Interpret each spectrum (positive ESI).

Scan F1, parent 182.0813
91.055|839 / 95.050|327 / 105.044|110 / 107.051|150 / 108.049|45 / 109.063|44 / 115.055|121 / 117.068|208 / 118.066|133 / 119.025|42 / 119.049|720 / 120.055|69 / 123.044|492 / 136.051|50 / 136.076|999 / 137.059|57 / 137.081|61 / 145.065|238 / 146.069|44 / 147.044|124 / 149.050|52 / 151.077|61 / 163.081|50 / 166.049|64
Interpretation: [M+H]+ of C9H11NO3, probably Tyrosine, NC(Cc1ccc(O)cc1)C(=O)O. Class: Carboxylic acids and derivatives. This scan alone may not settle the call. RT 0.4 min.
Ranked candidates for C9H11NO3 [M+H]+: Tyrosine, NC(Cc1ccc(O)cc1)C(=O)O: 85%; not listed: 15%
Peak assignments: 91.055 C7H7+ benzyl/tropylium; 95.050 C6H7O+ (*c1ccc(O)cc1); 118.066 C8H8N+ (loss of CH2O2 + H2O); 119.049 C8H7O+ (loss of CH5NO2); 123.044 C7H7O2+ (loss of C2H5NO); 136.076 C8H10NO+ tyrosine immonium; 147.044 C9H7O2+ (loss of H2O + NH3)

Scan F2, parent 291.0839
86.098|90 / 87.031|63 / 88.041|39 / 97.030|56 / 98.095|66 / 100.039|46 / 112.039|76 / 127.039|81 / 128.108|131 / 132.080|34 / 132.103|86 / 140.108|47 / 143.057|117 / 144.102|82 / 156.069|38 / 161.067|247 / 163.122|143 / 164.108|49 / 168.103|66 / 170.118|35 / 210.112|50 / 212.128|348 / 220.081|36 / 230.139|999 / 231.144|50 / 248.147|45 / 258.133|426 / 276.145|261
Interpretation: Low-mass fragments fit 144.102 C7H14NO2+, 127.039 C6H7O3+, 112.039 C5H6NO2+. No confident formula. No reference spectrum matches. RT 0.4 min.

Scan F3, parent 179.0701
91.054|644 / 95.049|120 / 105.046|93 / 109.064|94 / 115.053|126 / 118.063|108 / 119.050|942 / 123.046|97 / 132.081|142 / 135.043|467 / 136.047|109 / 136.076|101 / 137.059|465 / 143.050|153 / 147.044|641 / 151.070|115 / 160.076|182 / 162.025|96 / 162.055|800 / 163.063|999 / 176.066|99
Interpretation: Tentative composition C10H11O3+. This ion alone may not settle the call. RT 0.4 min.

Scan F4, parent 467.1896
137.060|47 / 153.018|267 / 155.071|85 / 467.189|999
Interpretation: Ion C21H32NaO10+, likely [M+Na]+ of C21H32O10; structure open. This scan alone may not settle the call. RT 1.9 min.
Peak assignments: 153.018 C7H5O4+; 155.071 C8H11O3+; 467.189 C21H32NaO10+ precursor

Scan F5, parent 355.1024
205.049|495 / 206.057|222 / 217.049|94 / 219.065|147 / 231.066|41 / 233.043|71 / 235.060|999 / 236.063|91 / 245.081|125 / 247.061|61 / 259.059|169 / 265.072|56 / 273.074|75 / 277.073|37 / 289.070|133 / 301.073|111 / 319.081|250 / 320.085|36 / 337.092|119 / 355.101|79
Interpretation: Tentatively Biflorin, Cc1cc(=O)c2c(O)c(C3OC(CO)C(O)C(O)C3O)c(O)cc2o1 or a related isomer (C16H18O9, [M+H]+). RT 1.9 min.
Ranked candidates for C16H18O9 [M+H]+: Biflorin, Cc1cc(=O)c2c(O)c(C3OC(CO)C(O)C(O)C3O)c(O)cc2o1: 37%; Isobiflorin, Cc1cc(=O)c2c(O)cc(O)c(C3OC(CO)C(O)C(O)C3O)c2o1: 21%; not listed: 42%
Peak assignments: 205.049 C11H9O4+; 206.057 C11H10O4+•; 217.049 C12H9O4+; 219.065 C12H11O4+; 231.066 C13H11O4+; 235.060 C12H11O5+; 245.081 C14H13O4+; 247.061 C13H11O5+; 289.070 C15H13O6+ (loss of CH6O3); 319.081 C16H15O7+ (loss of 2 H2O); 337.092 C16H17O8+ (loss of H2O); 355.101 C16H19O9+ precursor

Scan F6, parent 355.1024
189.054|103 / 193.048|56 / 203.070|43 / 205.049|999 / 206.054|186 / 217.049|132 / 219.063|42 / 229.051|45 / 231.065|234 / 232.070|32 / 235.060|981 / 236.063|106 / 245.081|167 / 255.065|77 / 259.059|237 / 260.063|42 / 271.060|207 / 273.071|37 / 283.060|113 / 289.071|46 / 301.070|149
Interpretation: Tentatively Biflorin, Cc1cc(=O)c2c(O)c(C3OC(CO)C(O)C(O)C3O)c(O)cc2o1 or a related isomer (C16H18O9, [M+H]+). RT 2.5 min.
Ranked candidates for C16H18O9 [M+H]+: Biflorin, Cc1cc(=O)c2c(O)c(C3OC(CO)C(O)C(O)C3O)c(O)cc2o1: 37%; Isobiflorin, Cc1cc(=O)c2c(O)cc(O)c(C3OC(CO)C(O)C(O)C3O)c2o1: 21%; not listed: 42%
Peak assignments: 189.054 C11H9O3+; 203.070 C12H11O3+; 205.049 C11H9O4+; 217.049 C12H9O4+; 231.065 C13H11O4+; 235.060 C12H11O5+; 245.081 C14H13O4+; 255.065 C15H11O4+; 259.059 C14H11O5+ (loss of C2H8O4); 271.060 C15H11O5+ (loss of CH8O4); 283.060 C16H11O5+ (loss of H8O4); 289.071 C15H13O6+ (loss of CH6O3); 301.070 C16H13O6+ (loss of 3 H2O)

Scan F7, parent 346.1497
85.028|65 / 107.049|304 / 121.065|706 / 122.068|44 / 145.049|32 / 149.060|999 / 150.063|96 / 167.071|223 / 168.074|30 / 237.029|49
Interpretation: Tentatively Dihydromelilotoside, O=C(O)CCc1ccccc1OC1OC(CO)C(O)C(O)C1O or a related isomer (C15H20O8, [M+NH4]+). RT 3.1 min.
Ranked candidates for C15H20O8 [M+NH4]+: Dihydromelilotoside, O=C(O)CCc1ccccc1OC1OC(CO)C(O)C(O)C1O: 15%; not listed: 85%
Peak assignments: 85.028 C4H5O2+; 107.049 C7H7O+; 121.065 C8H9O+; 149.060 C9H9O2+; 167.071 C9H11O3+

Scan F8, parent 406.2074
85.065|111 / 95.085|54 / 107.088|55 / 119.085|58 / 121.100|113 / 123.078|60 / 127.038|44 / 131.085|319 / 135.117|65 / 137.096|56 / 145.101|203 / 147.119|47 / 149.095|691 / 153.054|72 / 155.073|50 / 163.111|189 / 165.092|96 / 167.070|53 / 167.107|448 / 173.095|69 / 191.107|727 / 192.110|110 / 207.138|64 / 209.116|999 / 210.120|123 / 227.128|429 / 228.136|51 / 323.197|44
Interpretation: Likely 12:4+3O fatty acyl hexoside, O=C(O)CC1CCC(=O)C1CC=CCCOC1OC(CO)C(O)C(O)C1O or a close isomer (C18H28O9, [M+NH4]+). Class: Fatty Acyls. RT 3.2 min.
Ranked candidates for C18H28O9 [M+NH4]+: 12:4+3O fatty acyl hexoside, O=C(O)CC1CCC(=O)C1CC=CCCOC1OC(CO)C(O)C(O)C1O: 33%; beta-Glucopyranosyl-11-hydroxyjasmonic acid, CC(C=CCC1C(=O)CCC1CC(=O)O)OC1OC(CO)C(O)C(O)C1O: 9%; O=C(O)CC1CCC(=O)C1CC=CCCOC1C(CO)OC(O)C(O)C1O: 6%; CC(C=CCC1C(=O)CCC1CC(=O)O)OC1(O)C(CO)OCC(O)C1O: 3%; not listed: 49%
Peak assignments: 85.065 C5H9O+; 95.085 C7H11+; 119.085 C9H11+; 127.038 C6H7O3+; 131.085 C10H11+; 135.117 C10H15+; 137.096 C9H13O+; 145.101 C11H13+; 149.095 C10H13O+; 153.054 C8H9O3+; 163.111 C11H15O+; 165.092 C10H13O2+; 167.070 C9H11O3+; 167.107 C10H15O2+; 173.095 C12H13O+; 191.107 C12H15O2+; 207.138 C13H19O2+; 209.116 C12H17O3+; 227.128 C12H19O4+

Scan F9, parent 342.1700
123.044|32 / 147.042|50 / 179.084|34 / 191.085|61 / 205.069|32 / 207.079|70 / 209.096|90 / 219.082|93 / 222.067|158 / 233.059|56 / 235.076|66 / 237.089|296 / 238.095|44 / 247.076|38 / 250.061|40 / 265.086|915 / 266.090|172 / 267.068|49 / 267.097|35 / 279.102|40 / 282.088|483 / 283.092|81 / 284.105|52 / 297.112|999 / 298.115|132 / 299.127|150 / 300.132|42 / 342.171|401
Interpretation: The ion is C20H24NO4+. RT 3.3 min.
Ranked candidates for C20H23NO4 [M+H]+: Magnoflorine, COc1cc2c3c(c1[O-])-c1c(ccc(OC)c1O)CC3[N+](C)(C)CC2: 30%; not listed: 70%
Peak assignments: 191.085 C15H11+; 209.096 C15H13O+; 222.067 C15H10O2+•; 265.086 C17H13O3+ (loss of C3H11NO); 282.088 C17H14O4+•; 297.112 C18H17O4+ (loss of C2H7N); 299.127 C18H19O4+ (loss of C2H5N); 342.171 C20H24NO4+ precursor

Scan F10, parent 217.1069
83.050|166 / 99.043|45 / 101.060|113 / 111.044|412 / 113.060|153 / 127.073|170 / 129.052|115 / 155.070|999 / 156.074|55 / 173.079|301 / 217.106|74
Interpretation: [M+H]+ of C10H16O5; best candidate, uncertain: Lactone G (AA-DEG), O=C1CCCCC(=O)OCCOCCO1. RT 3.5 min.
Ranked candidates for C10H16O5 [M+H]+: Lactone G (AA-DEG), O=C1CCCCC(=O)OCCOCCO1: 61%; not listed: 39%
Peak assignments: 83.050 C5H7O+; 99.043 C5H7O2+; 101.060 C5H9O2+; 111.044 C6H7O2+; 113.060 C6H9O2+; 155.070 C8H11O3+ (loss of C2H6O2); 217.106 C10H17O5+ precursor

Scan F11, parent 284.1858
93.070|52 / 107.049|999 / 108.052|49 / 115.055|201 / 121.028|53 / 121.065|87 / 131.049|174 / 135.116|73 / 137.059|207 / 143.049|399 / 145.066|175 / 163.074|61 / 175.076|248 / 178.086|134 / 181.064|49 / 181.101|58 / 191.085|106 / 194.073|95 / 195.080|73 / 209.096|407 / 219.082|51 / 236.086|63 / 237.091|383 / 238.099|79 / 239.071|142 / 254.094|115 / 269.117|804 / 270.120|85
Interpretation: The ion is C15H26NO4+. Some main peaks are unassigned, so the spectrum may be mixed. RT 3.7 min.

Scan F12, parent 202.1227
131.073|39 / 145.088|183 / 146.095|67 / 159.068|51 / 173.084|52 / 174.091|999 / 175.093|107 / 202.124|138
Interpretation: Tentatively 6-ethoxy-2,4-dimethylquinoline, CCOc1ccc2nc(C)cc(C)c2c1 or a related isomer (C13H15NO, [M+H]+). RT 3.8 min.
Ranked candidates for C13H15NO [M+H]+: 6-ethoxy-2,4-dimethylquinoline, CCOc1ccc2nc(C)cc(C)c2c1: 47%; not listed: 53%
Peak assignments: 145.088 C10H11N+•; 174.091 C11H12NO+ (loss of C2H4); 202.124 C13H16NO+ precursor

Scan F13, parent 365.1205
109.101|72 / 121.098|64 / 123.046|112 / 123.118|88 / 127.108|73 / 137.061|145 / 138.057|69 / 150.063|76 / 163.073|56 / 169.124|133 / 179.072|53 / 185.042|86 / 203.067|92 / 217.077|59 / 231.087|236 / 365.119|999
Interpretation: Tentative composition C16H22NaO8+. RT 3.8 min.

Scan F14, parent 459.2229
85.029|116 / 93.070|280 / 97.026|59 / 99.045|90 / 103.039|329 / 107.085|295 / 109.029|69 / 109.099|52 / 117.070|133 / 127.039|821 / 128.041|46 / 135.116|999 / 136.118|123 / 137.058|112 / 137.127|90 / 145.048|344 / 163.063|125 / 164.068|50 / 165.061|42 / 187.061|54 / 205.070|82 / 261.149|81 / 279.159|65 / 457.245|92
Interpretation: Low-mass fragments fit 127.039 C6H7O3+, 117.070 C9H9+, 103.039 C4H7O3+, 99.045 C5H7O2+, 93.070 C7H9+. No confident formula. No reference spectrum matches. RT 3.9 min.

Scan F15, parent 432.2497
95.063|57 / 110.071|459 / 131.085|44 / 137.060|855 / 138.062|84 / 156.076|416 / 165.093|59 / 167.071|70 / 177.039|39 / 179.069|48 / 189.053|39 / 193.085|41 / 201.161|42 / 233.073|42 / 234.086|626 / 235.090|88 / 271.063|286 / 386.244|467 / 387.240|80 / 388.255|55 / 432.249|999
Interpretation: Tentative composition C23H34N3O5+. RT 4.1 min.
Ranked candidates for C23H33N3O5 [M+H]+: COc1cc(CCCCCCCCCC(=O)NC(Cc2cnc[nH]2)C(=O)O)ccc1O (in silico): 6%; O=C(CCCCCCCCCCc1ccc(O)c(O)c1)NC(Cc1cnc[nH]1)C(=O)O (in silico): 3%; CCCCCC(CC(=O)CCc1ccc(O)c(OC)c1)n1cnc(CC(N)C(=O)O)c1 (in silico): 3%; not listed: 88%
Peak assignments: 110.071 C5H8N3+; 131.085 C10H11+; 156.076 C6H10N3O2+; 167.071 C9H11O3+; 386.244 C22H32N3O3+ (loss of CH2O2); 432.249 C23H34N3O5+ precursor

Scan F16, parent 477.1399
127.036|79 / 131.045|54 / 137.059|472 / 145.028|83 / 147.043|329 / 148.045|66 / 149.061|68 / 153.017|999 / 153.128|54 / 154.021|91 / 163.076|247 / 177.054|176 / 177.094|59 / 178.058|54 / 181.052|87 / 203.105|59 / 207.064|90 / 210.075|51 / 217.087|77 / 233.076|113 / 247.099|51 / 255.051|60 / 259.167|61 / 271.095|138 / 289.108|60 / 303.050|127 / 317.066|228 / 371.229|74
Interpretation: Tentative composition C23H25O11+. RT 4.2 min.
Peak assignments: 145.028 C9H5O2+; 147.043 C9H7O2+; 153.017 C7H5O4+; 153.128 C10H17O+; 163.076 C10H11O2+; 177.054 C10H9O3+; 303.050 C15H11O7+; 317.066 C16H13O7+

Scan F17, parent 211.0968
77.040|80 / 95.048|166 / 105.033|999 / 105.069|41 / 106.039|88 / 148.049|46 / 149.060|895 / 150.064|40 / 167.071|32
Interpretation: [M+H]+ of C11H14O4, probably 2-(2-Hydroxyethoxy)ethyl benzoate, O=C(OCCOCCO)c1ccccc1. Class: Benzene and substituted derivatives. RT 4.2 min.
Ranked candidates for C11H14O4 [M+H]+: 2-(2-Hydroxyethoxy)ethyl benzoate, O=C(OCCOCCO)c1ccccc1: 75%; not listed: 25%
Peak assignments: 95.048 C6H7O+; 105.033 C7H5O+ benzoyl; 105.069 C8H9+; 149.060 C9H9O2+ (*CCOC(=O)c1ccccc1)

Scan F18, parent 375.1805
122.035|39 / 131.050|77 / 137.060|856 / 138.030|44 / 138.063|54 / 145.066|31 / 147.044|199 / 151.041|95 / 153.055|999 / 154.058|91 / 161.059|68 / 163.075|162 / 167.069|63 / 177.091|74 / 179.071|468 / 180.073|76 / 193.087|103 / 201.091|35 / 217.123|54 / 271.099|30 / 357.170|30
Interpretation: Tentatively Hexahydrocurcumin, COc1cc(CCC(=O)CC(O)CCc2ccc(O)c(OC)c2)ccc1O or a related isomer (C21H26O6, [M+H]+). Class: Diarylheptanoids. RT 4.2 min.
Peak assignments: 131.050 C9H7O+; 147.044 C9H7O2+; 153.055 C8H9O3+; 161.059 C10H9O2+; 163.075 C10H11O2+; 177.091 C11H13O2+; 179.071 C10H11O3+; 193.087 C11H13O3+; 217.123 C14H17O2+

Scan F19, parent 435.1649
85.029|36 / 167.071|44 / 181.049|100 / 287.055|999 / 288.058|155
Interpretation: Tentatively Ciwujiatone, COc1cc(C(=O)C2COC(c3cc(OC)c(O)c(OC)c3)C2CO)cc(OC)c1O or a related isomer (C22H26O9, [M+H]+). Class: Furanoid lignans. This scan alone may not settle the call. RT 4.2 min.
Ranked candidates for C22H26O9 [M+H]+: Ciwujiatone, COc1cc(C(=O)C2COC(c3cc(OC)c(O)c(OC)c3)C2CO)cc(OC)c1O: 36%; not listed: 64%
Peak assignments: 167.071 C9H11O3+; 181.049 C9H9O4+; 287.055 C15H11O6+

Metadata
Source given for the study: food metagenome
Instrument: maXis
Sample: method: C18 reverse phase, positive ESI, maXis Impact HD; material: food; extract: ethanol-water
Title: GFOP - Food - Plate1-26;28
Repository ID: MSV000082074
